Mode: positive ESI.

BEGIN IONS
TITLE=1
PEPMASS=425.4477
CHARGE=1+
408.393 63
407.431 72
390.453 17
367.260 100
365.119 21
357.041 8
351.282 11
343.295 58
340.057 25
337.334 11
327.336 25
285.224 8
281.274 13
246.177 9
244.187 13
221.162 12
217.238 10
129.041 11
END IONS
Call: Ion formula probably C27H57N2O+. This scan alone may not settle the call. Much of the strong signal is not assigned to this ion. Elutes at 12.6 min.

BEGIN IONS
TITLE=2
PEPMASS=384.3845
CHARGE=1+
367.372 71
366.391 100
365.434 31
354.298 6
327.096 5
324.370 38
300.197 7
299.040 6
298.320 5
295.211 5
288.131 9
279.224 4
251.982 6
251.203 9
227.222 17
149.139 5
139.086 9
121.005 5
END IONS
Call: Ion formula probably C24H50NO2+. Much of the strong signal is not assigned to this ion. Elutes at 12.6 min.

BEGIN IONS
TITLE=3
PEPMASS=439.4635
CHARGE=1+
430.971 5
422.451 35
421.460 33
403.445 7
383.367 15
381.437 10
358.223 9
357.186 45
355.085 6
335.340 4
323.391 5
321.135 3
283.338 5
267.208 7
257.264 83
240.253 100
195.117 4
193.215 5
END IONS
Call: Ion formula probably C28H59N2O+. This scan alone may not settle the call. Much of the strong signal is not assigned to this ion. Elutes at 12.6 min.

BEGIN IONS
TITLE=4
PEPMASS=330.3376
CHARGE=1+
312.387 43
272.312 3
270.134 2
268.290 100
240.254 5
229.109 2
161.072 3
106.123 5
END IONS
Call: Ion formula C20H44NO2+; adduct and structure open. This scan alone may not settle the call. Much of the strong signal is not assigned to this ion. Elutes at 12.7 min.

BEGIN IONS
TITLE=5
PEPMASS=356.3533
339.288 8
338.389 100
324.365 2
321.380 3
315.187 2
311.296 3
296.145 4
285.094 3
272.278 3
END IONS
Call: Ion formula C22H46NO2+; adduct and structure open. Much of the strong signal is not assigned to this ion. Elutes at 12.7 min.

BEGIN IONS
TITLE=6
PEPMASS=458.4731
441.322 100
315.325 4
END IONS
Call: Ion formula probably C32H60N+. This scan alone may not settle the call. Much of the strong signal is not assigned to this ion. Elutes at 12.7 min.

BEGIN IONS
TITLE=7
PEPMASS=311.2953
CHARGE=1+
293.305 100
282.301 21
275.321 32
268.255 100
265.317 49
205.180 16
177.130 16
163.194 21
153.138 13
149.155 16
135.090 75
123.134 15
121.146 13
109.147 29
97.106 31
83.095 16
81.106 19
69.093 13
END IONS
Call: Ion formula probably C20H39O2+. Much of the strong signal is not assigned to this ion. Elutes at 12.8 min.

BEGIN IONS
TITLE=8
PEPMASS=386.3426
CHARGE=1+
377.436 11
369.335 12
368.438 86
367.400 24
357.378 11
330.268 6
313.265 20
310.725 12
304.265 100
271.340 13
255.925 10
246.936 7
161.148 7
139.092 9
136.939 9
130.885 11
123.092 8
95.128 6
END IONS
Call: Ion formula probably C26H44NO+. This scan alone may not settle the call. Elutes at 12.8 min.

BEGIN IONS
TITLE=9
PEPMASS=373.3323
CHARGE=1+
364.238 5
324.328 6
321.180 5
313.333 22
312.327 32
311.296 100 C20H39O2+ (loss of C2H6O2)
286.312 6
280.112 5
274.273 8
240.768 6
212.944 6
100.045 5
95.033 5
END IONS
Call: Ion C22H45O4+, likely [M+H]+ of C22H44O4; structure open. This scan alone may not settle the call. Elutes at 12.8 min.
Chance of each structure for C22H44O4 [M+H]+: 2-(2-hydroxyethoxy)ethyl octadecanoate, CCCCCCCCCCCCCCCCCC(=O)OCCOCCO 31% | 2-(2-hydroxyethoxy)ethyl 16-methylheptadecanoate, CC(C)CCCCCCCCCCCCCCC(=O)OCCOCCO 9% | none of these 60%

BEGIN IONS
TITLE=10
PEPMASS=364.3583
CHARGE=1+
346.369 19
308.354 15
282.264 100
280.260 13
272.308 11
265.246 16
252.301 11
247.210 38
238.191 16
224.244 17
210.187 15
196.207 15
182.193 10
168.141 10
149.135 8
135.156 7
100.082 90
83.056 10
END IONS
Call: Ion formula probably C24H46NO+. This scan alone may not settle the call. Much of the strong signal is not assigned to this ion. Elutes at 12.9 min.

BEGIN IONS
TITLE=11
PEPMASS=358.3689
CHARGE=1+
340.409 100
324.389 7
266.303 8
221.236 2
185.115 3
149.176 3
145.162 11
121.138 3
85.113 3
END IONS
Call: Ion formula probably C22H48NO2+. Much of the strong signal is not assigned to this ion. Elutes at 12.9 min.

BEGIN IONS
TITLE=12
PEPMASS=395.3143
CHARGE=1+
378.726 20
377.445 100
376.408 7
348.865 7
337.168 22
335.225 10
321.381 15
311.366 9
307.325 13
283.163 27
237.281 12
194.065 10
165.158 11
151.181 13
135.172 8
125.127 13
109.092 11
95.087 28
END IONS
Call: Ion formula probably C22H44NaO4+. Another ion of the same compound would help confirm this. Much of the strong signal is not assigned to this ion. Elutes at 12.9 min.

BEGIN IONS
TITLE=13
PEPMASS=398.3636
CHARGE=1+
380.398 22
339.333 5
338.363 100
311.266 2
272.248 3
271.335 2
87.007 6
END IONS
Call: Ion formula C24H48NO3+; adduct and structure open. This scan alone may not settle the call. Elutes at 13.0 min.

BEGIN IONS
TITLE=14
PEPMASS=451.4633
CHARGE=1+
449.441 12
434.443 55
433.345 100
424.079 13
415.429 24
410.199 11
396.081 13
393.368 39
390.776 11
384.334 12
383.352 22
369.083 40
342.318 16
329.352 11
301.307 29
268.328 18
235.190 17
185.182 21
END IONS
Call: Ion formula probably C29H59N2O+. Much of the strong signal is not assigned to this ion. Elutes at 13.0 min.

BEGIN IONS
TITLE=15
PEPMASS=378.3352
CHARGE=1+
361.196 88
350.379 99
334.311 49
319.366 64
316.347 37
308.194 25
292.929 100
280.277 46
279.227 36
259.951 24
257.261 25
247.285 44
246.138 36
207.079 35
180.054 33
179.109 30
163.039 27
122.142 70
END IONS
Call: Ion formula probably C22H45NNaO2+. Another ion of the same compound would help confirm this. Much of the strong signal is not assigned to this ion. Elutes at 13.1 min.

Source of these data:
Species: Homo sapiens
Mass spectrometer: LTQ Orbitrap Velos
Study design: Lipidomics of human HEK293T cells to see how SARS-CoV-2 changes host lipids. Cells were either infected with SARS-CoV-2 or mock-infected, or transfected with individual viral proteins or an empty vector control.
Run details: treatment: viral protein M plasmid; material: cells; strain: HEK293T; time: 48 h
Project: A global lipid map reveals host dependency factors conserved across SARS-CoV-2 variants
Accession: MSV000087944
